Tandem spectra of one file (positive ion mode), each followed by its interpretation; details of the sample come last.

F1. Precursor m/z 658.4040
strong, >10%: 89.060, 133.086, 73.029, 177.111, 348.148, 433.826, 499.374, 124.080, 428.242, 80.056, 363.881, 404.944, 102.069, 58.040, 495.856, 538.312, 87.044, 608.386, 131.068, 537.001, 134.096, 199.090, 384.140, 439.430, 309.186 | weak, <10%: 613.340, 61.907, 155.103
Fragments with one fitting formula: 89.060 C4H9O2+, 87.044 C4H7O2+, 73.029 C3H5O2+. No confident formula. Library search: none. Eluted at 4.4 min.

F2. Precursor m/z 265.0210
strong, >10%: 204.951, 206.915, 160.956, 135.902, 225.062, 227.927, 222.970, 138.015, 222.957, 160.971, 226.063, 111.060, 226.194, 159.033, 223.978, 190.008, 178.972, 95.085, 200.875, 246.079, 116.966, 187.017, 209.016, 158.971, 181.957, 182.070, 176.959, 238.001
No confident formula. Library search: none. Eluted at 4.5 min.

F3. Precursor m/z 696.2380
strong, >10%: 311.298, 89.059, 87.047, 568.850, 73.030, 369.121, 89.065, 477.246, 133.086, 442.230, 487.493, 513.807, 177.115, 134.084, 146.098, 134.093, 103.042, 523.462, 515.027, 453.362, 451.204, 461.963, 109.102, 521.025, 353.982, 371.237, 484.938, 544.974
Fragments with one fitting formula: 109.102 C8H13+, 89.059 C4H9O2+. No confident formula. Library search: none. Eluted at 4.4 min.

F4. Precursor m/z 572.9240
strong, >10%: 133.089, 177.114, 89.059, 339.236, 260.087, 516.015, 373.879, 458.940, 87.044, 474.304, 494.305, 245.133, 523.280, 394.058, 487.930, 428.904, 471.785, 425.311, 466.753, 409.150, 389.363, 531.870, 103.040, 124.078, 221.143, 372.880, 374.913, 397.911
Fragments with one fitting formula: 103.040 C4H7O3+, 87.044 C4H7O2+. No confident formula. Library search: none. Eluted at 4.3 min.

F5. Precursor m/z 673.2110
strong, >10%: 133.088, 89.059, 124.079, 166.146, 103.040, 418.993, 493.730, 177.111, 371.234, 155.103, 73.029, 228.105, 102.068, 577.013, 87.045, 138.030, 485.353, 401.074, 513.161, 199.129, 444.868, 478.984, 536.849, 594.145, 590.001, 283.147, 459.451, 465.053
Fragments with one fitting formula: 138.030 C5H4N3O2+, 103.040 C4H7O3+, 89.059 C4H9O2+. No confident formula. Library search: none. Eluted at 4.4 min.

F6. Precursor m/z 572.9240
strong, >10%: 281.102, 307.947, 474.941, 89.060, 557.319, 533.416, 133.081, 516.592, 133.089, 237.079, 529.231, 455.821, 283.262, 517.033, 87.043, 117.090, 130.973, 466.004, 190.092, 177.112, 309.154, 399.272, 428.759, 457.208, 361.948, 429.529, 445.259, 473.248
Fragments with one fitting formula: 89.060 C4H9O2+. No confident formula. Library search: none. Eluted at 4.3 min.

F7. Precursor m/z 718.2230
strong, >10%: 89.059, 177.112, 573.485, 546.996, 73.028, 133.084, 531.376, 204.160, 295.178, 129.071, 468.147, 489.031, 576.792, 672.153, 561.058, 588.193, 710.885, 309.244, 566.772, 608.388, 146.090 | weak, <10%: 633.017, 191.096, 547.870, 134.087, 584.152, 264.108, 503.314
Fragments with one fitting formula: 129.071 C10H9+, 89.059 C4H9O2+. Formula candidates: C34H37N3NaO13+ 0.09. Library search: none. Eluted at 4.4 min.

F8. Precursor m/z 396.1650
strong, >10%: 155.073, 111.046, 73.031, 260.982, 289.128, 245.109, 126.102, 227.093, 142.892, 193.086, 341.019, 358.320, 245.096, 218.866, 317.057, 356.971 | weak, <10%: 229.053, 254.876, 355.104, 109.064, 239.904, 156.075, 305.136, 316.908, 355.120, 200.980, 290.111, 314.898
Neutral losses: C8H13NO5 to 193.086. Fragments with one fitting formula: 126.102 C6H12N3+. No confident formula. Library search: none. Eluted at 4.3 min.

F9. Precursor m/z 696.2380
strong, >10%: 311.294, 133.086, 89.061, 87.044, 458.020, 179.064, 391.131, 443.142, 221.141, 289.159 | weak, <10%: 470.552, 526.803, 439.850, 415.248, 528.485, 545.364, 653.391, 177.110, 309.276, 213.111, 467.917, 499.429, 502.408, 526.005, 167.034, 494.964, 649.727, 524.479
Fragments with one fitting formula: 89.061 C4H9O2+, 87.044 C4H7O2+. No confident formula. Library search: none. Eluted at 4.4 min.

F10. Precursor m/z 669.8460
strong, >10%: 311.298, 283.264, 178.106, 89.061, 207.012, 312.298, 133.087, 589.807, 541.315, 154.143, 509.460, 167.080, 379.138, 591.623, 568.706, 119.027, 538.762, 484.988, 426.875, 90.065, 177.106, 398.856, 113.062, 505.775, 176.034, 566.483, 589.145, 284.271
Fragments with one fitting formula: 133.087 C6H13O3+. No confident formula. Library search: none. Eluted at 4.5 min.

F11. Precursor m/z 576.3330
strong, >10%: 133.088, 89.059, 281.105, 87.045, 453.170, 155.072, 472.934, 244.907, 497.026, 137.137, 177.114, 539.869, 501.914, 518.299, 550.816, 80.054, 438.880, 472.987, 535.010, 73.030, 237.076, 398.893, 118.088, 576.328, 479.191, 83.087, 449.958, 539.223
Fragments with one fitting formula: 89.059 C4H9O2+. No confident formula. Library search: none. Eluted at 4.3 min.

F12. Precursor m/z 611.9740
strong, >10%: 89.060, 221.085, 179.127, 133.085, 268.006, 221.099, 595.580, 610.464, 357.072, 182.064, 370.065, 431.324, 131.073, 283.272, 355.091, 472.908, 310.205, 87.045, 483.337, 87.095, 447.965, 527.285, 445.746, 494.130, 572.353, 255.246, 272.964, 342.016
Fragments with one fitting formula: 89.060 C4H9O2+, 87.045 C4H7O2+. No confident formula. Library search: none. Eluted at 4.4 min.

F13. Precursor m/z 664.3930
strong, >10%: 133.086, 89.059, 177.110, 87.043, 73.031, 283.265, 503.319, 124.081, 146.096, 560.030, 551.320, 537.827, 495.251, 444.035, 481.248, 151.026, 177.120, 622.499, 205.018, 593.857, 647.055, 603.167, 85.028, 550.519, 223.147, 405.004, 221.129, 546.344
Fragments with one fitting formula: 133.086 C6H13O3+, 89.059 C4H9O2+. No confident formula. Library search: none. Eluted at 4.4 min.

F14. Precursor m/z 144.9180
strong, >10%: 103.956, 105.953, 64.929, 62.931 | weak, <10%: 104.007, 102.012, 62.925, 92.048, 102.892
Likely inorganic or metal-containing ion. Estimated probability 0.80. Eluted at 4.6 min.

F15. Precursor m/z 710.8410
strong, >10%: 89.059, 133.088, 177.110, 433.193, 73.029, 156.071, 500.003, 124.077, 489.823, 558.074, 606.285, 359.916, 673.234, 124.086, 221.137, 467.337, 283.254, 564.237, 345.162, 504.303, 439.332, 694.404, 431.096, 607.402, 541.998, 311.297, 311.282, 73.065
Fragments with one fitting formula: 89.059 C4H9O2+, 73.065 C4H9O+, 73.029 C3H5O2+. No confident formula. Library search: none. Eluted at 4.4 min.

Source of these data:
Organism listed for the study: Lecanicillium psalliotae
Instrument: Xevo TQ MS
Strain: H35
Study: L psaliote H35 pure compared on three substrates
Keywords: Hyperparasite fungi
